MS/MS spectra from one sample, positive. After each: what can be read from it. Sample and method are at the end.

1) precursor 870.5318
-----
70.0664 (30),
86.0981 (128) C5H12N+,
127.0875 (40) C6H11N2O+,
155.0828 (100) C7H11N2O2+,
223.1079 (27),
297.2179 (80),
302.1446 (27),
320.1599 (833),
321.1664 (164),
325.2129 (738),
326.2209 (122),
410.3042 (41),
433.2464 (77),
438.2972 (999),
439.3035 (241),
440.2993 (29),
551.3821 (230),
552.3814 (97)
-----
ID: Best ion formula, uncertain: C45H72N7O10+. RT 403 s.

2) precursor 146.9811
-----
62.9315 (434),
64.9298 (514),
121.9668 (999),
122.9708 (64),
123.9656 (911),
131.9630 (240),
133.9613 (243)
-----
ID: Reads as inorganic or metal-containing ion. RT 707 s.

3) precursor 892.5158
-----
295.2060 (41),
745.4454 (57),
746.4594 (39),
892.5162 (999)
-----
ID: Best ion formula, uncertain: C45H71N7NaO10+. This scan alone may not settle the call. RT 403 s.

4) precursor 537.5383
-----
281.2965 (212) C18H37N2+,
282.2810 (999) C18H36NO+,
283.2834 (171),
299.3071 (227) C18H39N2O+,
300.3115 (44),
386.9108 (40)
-----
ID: [M+H]+ of C34H68N2O2; a weak lead is N-[2-(hexadecanoylamino)ethyl]hexadecanamide, CCCCCCCCCCCCCCCC(=O)NCCNC(=O)CCCCCCCCCCCCCCC or something close to it. Likely class: Fatty Acyls. RT 717 s.
Structure candidates for C34H68N2O2 [M+H]+, most likely first: N-[2-(hexadecanoylamino)ethyl]hexadecanamide, CCCCCCCCCCCCCCCC(=O)NCCNC(=O)CCCCCCCCCCCCCCC (0.68) | none of these (0.32)

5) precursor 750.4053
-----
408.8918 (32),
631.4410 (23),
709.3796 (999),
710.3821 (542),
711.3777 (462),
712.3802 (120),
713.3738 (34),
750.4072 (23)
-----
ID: Tentative formulas, best first: C46H56NO8+ 0.12. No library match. RT 777 s.

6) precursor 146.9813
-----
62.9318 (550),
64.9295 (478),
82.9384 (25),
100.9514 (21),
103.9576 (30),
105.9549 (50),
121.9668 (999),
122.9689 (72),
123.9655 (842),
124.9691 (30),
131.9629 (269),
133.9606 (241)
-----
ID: Reads as inorganic or metal-containing ion. RT 738 s.

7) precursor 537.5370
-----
281.2975 (148) C18H37N2+,
282.2805 (999) C18H36NO+,
283.2826 (214),
299.3070 (223) C18H39N2O+,
300.3102 (54),
537.5315 (27)
-----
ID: [M+H]+ of C34H68N2O2; a weak lead is N-[2-(hexadecanoylamino)ethyl]hexadecanamide, CCCCCCCCCCCCCCCC(=O)NCCNC(=O)CCCCCCCCCCCCCCC or something close to it. Likely class: Fatty Acyls. RT 719 s.
Structure candidates for C34H68N2O2 [M+H]+, most likely first: N-[2-(hexadecanoylamino)ethyl]hexadecanamide, CCCCCCCCCCCCCCCC(=O)NCCNC(=O)CCCCCCCCCCCCCCC (0.68) | none of these (0.32)

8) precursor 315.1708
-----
137.0708 (69) C7H9N2O+,
138.0801 (328) C7H10N2O+•,
151.0858 (69),
167.1184 (999) C9H15N2O+,
168.1210 (70),
241.0895 (55),
271.1794 (139),
315.1712 (145) C18H23N2O3+ precursor
-----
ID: Best ion formula, uncertain: C18H23N2O3+. RT 339 s.

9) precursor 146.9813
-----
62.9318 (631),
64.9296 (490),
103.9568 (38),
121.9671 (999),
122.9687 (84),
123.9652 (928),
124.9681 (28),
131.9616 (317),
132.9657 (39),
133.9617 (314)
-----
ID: Reads as inorganic or metal-containing ion. RT 673 s.

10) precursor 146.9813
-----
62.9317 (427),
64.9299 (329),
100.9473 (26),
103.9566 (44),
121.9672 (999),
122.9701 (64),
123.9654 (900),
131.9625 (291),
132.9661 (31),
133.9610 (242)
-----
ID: Reads as inorganic or metal-containing ion. RT 769 s.

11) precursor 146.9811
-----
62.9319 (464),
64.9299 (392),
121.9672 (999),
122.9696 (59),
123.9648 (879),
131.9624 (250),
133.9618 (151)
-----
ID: Reads as inorganic or metal-containing ion. RT 642 s.

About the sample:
Source given for the study: food metagenome
Mass spectrometer: maXis
Study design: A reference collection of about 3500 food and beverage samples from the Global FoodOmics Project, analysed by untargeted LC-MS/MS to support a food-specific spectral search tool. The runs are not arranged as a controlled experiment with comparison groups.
Extract: ethanol
Material: food and beverage
Method: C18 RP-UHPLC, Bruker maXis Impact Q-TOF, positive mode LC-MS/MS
Dataset: Global Foodomics dataset 3500
